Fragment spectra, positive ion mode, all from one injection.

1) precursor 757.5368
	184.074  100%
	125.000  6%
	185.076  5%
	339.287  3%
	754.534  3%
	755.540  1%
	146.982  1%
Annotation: Tentatively the lipid SM 39:9;O2 (C44H73N2O6P, [M+H]+). Eluted at 12.3 min.

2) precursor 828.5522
	184.073  100%
	828.551  38% "precursor"
	125.001  12%
	549.486  9% "C35H65O4+"
	185.075  8%
	146.979  6%
	361.271  5% "C23H37O3+"
	826.604  5%
	551.505  5% "C35H67O4+"
	339.291  4% "C21H39O3+"
Annotation: Likely the lipid PC 40:9 (C48H78NO8P, [M+H]+). Eluted at 11.6 min.

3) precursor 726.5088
	184.073  100%
	723.540  38%
	726.511  25% "precursor"
	724.545  19%
	540.474  19%
	146.981  16%
	185.080  14%
	541.472  10% "C33H66O3P+"
	665.464  7%
	722.587  6%
Annotation: Likely formula C40H72NO8P ([M+H]+, ion C40H73NO8P+). Eluted at 11.4 min.

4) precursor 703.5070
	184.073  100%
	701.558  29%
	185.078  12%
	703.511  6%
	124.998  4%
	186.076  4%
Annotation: Likely the lipid PC 30:2 (C38H72NO8P, [M+H]+). What was isolated is the M+1 isotope of that ion. Eluted at 11.3 min.

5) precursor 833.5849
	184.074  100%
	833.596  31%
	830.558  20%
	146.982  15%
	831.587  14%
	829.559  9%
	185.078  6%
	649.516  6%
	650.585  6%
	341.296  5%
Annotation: Tentatively the lipid PC 40:7 (C48H82NO8P, [M+H]+). What was isolated is the M+1 isotope of that ion. Eluted at 12.7 min.

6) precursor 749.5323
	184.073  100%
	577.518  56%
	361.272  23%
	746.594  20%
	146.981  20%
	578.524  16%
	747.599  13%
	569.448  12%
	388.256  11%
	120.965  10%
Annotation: Formula: undetermined. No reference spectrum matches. Eluted at 12.7 min.

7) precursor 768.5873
	184.073  100%
	575.503  61% "C37H67O4+"
	576.506  42% "C33H71NO4P+"
	195.003  36% "C5H8O6P+"
	577.511  20%
	760.588  16%
	146.981  14%
	768.589  14% "precursor"
	125.000  10%
	185.079  8%
Annotation: Tentatively the lipid PC O-36:4 (C44H82NO7P, [M+H]+). This scan alone may not settle the call. Eluted at 12.1 min.

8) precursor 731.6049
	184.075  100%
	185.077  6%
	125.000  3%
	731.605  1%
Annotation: Ion formula C41H84N2O6P+; adduct and structure open. Likely class: Sphingolipids. This scan alone may not settle the call. Eluted at 11.2 min.

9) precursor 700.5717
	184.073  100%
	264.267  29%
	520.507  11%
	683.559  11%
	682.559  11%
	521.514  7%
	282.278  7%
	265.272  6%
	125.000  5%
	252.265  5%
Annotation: Losses from the precursor: H2O to 682.559, C6H12O6 to 520.507. Formula: undetermined. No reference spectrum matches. Eluted at 12.5 min.

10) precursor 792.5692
	184.073  100%
	603.533  59%
	339.288  33% "C21H39O3+"
	604.537  28%
	789.615  22%
	788.613  21%
	185.077  14%
	790.616  10%
	198.974  10%
	340.290  9%
Annotation: Likely the lipid PC 34:1;O2 (C42H82NO10P, [M+H]+). This scan alone may not settle the call. Eluted at 12.7 min.

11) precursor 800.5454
	184.073  100%
	461.261  36%
	800.547  31% "precursor"
	797.524  26%
	341.303  23% "C21H41O3+"
	195.004  23% "C5H8O6P+"
	462.264  19% "C22H41NO7P+"
	459.242  18%
	146.981  16%
	339.287  16% "C21H39O3+"
Annotation: Best ion formula, uncertain: C43H79NO10P+. Eluted at 13.4 min.

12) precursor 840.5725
	184.074  100%
	651.532  28%
	387.291  18% "C25H39O3+"
	185.082  13%
	838.630  13%
	656.572  13% "C39H79NO4P+"
	652.538  12%
	339.291  11% "C21H39O3+"
	655.562  10%
	836.623  9%
Annotation: Likely the lipid PS 40:4 (C46H82NO10P, [M+H]+). Eluted at 12.4 min.

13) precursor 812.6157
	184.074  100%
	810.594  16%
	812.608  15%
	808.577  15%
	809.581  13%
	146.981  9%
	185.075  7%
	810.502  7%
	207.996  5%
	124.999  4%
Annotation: Likely the lipid PC 38:3 (C46H86NO8P, [M+H]+). Eluted at 13.6 min.

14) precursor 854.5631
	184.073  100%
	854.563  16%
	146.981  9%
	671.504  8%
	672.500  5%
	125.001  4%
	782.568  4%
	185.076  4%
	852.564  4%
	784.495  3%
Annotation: Ion formula C48H82NNaO8P+; adduct and structure open. Likely class: Glycerophospholipids. This scan alone may not settle the call. Eluted at 13.6 min.

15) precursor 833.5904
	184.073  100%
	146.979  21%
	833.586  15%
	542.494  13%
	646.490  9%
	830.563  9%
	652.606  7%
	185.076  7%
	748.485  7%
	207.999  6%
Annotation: Likely the lipid PC 40:7 (C48H82NO8P, [M+H]+). What was isolated is the M+1 isotope of that ion. Eluted at 13.0 min.

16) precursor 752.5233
	184.074  100%
	752.519  66% "precursor"
	146.981  34%
	339.289  22%
	313.275  16% "C19H37O3+"
	613.558  14% "C39H74NaO3+"
	551.505  11%
	547.474  11%
	750.550  10%
	569.453  8%
Annotation: Best ion formula, uncertain: C40H76NNaO8P+. Likely class: Glycerophospholipids. Eluted at 12.5 min.

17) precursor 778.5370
	184.073  100%
	339.285  10%
	778.531  9% "precursor"
	146.981  8%
	341.304  5% "C21H41O3+"
	185.075  4%
	125.000  3%
	776.554  2%
	591.531  2%
	390.273  2%
Annotation: Likely formula C44H76NO8P ([M+H]+, ion C44H77NO8P+). Likely class: Glycerophospholipids. This scan alone may not settle the call. Eluted at 13.4 min.

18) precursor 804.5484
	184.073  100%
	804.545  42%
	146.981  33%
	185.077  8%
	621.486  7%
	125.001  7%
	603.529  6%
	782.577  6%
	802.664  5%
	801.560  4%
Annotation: Likely the lipid PC 38:7 (C46H78NO8P, [M+H]+). Eluted at 13.4 min.

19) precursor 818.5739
	184.073  100%
	816.555  12%
	806.568  11%
	808.577  11%
	645.489  10% "C36H70O7P+"
	804.547  9% "C46H79NO8P+ (loss of CH2)"
	818.581  9%
	185.076  9%
	146.984  7%
	810.594  7%
Annotation: Best ion formula, uncertain: C47H81NO8P+. Eluted at 13.6 min.

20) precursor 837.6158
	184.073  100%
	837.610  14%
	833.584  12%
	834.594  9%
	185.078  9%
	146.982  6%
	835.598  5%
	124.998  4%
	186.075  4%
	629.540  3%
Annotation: Best ion formula, uncertain: C47H86N2O8P+. This scan alone may not settle the call. Eluted at 11.2 min.

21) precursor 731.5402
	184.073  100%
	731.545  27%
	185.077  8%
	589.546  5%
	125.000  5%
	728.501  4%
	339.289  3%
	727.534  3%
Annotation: Best ion formula, uncertain: C39H76N2O8P+. Eluted at 13.3 min.

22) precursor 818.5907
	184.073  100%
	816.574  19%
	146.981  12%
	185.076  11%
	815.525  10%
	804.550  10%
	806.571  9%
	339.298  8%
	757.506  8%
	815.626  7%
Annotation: Likely the lipid PC 36:2;O2 (C44H84NO10P, [M+H]+). Eluted at 13.6 min.

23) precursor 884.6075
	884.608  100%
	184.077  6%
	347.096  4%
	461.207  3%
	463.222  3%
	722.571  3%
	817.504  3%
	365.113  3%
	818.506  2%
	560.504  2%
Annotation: Best ion formula, uncertain: C46H87NNaO13+. This scan alone may not settle the call. Eluted at 12.0 min.

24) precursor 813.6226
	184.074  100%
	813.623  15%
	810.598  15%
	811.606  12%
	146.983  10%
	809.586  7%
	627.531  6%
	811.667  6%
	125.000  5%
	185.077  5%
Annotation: Likely the lipid PC 38:3 (C46H86NO8P, [M+H]+). What was isolated is the M+1 isotope of that ion. Eluted at 13.1 min.

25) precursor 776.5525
	184.074  100%
	339.289  14% "C21H39O3+"
	340.295  4%
	773.532  4%
	772.517  3%
	195.003  3%
	773.624  2%
	774.631  2%
	337.276  2%
	341.302  2%
Annotation: Best ion formula, uncertain: C41H79NO10P+. This scan alone may not settle the call. Eluted at 12.6 min.

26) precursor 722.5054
	184.073  100%
	720.589  28%
	549.486  26% "C35H65O4+"
	124.995  12%
	719.582  7%
	185.076  6%
	550.483  4% "C34H64NO4+"
Annotation: Best ion formula, uncertain: C41H73NO7P+. Eluted at 12.0 min.

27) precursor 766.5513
	575.503  100% "C37H67O4+"
	184.074  49%
	576.507  41%
	762.591  19%
	185.075  16%
	763.590  12%
	195.003  11%
	577.505  9%
	186.078  6%
	263.232  4%
Annotation: Best ion formula, uncertain: C40H81NO10P+. This scan alone may not settle the call. Eluted at 12.1 min.

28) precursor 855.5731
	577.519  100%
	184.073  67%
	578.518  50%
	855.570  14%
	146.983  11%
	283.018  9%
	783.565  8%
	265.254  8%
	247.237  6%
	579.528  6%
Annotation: Tentatively the lipid PC 42:10 (C50H80NO8P, [M+H]+). What was isolated is the M+1 isotope of that ion. Eluted at 12.1 min.

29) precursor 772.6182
	184.074  100%
	772.619  24% "precursor"
	195.003  15%
	760.587  11%
	770.599  10%
	185.077  8%
	337.276  8% "C21H37O3+"
	769.498  7%
	146.982  7%
	770.503  5%
Annotation: Likely the lipid PC O-36:2 (C44H86NO7P, [M+H]+). This scan alone may not settle the call. Eluted at 12.0 min.

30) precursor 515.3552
	213.112  100% "C11H17O4+"
	315.216  97% "C17H31O5+"
	129.018  76% "C5H5O4+"
	157.012  61% "C6H5O5+"
	241.106  57% "C12H17O5+"
	245.065  55% "C10H13O7+"
	329.157  53% "C16H25O7+"
	139.002  38%
	445.317  23% "C24H45O7+ (*OC(CC(=O)OCCCCCC)(CC(=O)OCCCCCC)C(=O)OCCCCCC)"
	111.010  20%
Annotation: [M+H]+ of C28H50O8, probably Butyryl trihexyl citrate, CCCCCCOC(=O)CC(CC(=O)OCCCCCC)(OC(=O)CCC)C(=O)OCCCCCC. Likely class: Carboxylic acids and derivatives. Eluted at 11.9 min.
Ranked candidates for C28H50O8 [M+H]+: Butyryl trihexyl citrate, CCCCCCOC(=O)CC(CC(=O)OCCCCCC)(OC(=O)CCC)C(=O)OCCCCCC 0.85; not listed 0.15

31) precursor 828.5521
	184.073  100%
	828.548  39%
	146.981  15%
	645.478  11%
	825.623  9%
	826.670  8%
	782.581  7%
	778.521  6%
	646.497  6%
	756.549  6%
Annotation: Likely the lipid PC 40:9 (C48H78NO8P, [M+H]+). This scan alone may not settle the call. Eluted at 13.1 min.

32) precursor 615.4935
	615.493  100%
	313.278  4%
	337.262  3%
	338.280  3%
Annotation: Ion formula C37H68NaO5+; adduct and structure open. This ion alone may not settle the call. Eluted at 13.3 min.

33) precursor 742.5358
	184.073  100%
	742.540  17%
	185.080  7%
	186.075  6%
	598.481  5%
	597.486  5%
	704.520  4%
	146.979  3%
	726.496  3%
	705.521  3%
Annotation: Likely formula C41H76NO8P ([M+H]+, ion C41H77NO8P+). Likely class: Glycerophospholipids. Eluted at 12.4 min.

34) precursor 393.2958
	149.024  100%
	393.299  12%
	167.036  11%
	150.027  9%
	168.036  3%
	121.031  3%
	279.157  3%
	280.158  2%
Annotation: Likely formula C22H42O4 ([M+Na]+, ion C22H42NaO4+). Eluted at 11.5 min.

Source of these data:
Species: Homo sapiens
Acquired on: maXis
Sample metadata: extract: ethyl acetate:methanol:water 2:2:1; clinical group: cystic fibrosis; material: lung tissue
Study: Cystic Fibrosis Human lung tissue
